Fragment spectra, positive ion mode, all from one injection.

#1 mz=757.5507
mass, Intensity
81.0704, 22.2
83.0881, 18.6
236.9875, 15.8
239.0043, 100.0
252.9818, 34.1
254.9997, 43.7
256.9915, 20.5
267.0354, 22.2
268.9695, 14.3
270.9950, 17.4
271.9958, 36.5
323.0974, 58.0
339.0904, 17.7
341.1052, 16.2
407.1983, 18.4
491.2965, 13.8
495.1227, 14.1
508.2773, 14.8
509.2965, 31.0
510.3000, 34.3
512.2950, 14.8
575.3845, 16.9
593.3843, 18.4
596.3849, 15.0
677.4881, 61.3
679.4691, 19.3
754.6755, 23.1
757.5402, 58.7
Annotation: Tentative composition C41H78N2O8P+. Elutes at 9.5 min.

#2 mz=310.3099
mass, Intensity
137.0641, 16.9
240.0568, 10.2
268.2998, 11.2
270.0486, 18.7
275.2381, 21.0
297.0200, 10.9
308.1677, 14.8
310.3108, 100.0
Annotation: Tentative composition C20H40NO+. This scan alone may not settle the call. Elutes at 9.5 min.

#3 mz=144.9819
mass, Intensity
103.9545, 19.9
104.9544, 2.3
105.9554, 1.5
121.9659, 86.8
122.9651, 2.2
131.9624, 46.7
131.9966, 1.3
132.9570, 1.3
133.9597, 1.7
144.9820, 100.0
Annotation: Reads as inorganic or metal-containing ion. Elutes at 9.5 min.

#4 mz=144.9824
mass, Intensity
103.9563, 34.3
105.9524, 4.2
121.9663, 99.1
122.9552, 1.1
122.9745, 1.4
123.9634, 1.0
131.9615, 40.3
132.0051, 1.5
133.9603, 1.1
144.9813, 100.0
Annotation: Reads as inorganic or metal-containing ion. Elutes at 9.6 min.

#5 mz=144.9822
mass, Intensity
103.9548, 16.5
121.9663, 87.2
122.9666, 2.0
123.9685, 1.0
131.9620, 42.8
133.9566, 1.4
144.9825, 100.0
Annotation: Reads as inorganic or metal-containing ion. Elutes at 9.6 min.

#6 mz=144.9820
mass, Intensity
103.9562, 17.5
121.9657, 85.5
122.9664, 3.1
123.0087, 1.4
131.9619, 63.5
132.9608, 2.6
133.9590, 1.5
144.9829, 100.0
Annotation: Reads as inorganic or metal-containing ion. Elutes at 9.6 min.

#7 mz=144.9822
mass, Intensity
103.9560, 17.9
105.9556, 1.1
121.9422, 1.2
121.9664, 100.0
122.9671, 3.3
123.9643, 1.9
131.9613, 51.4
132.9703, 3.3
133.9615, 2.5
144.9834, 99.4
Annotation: Likely iron adduct ion: FeC3H7NO2+. This scan alone may not settle the call. Elutes at 9.6 min.

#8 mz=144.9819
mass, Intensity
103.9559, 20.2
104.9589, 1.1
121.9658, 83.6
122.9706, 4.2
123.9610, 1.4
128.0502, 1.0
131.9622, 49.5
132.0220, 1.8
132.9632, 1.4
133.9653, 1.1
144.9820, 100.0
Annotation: Reads as inorganic or metal-containing ion. Elutes at 9.6 min.

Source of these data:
Organism: Homo sapiens
Mass spectrometer: maXis
Study design: Saliva from children with severe dental caries and caries-free children was profiled by untargeted LC-MS/MS to check whether small-molecule profiles differ with oral health status. The results were compared with biosynthetic gene clusters predicted from oral metagenomes.
Sample: material: saliva; extract: methanol-water (4:1); clinical group: severe dental caries; dentition stage: Primary; method: C18 reverse phase, ESI positive, maXis
Dataset: Children Saliva
Tags: Saliva Childhood Caries Health
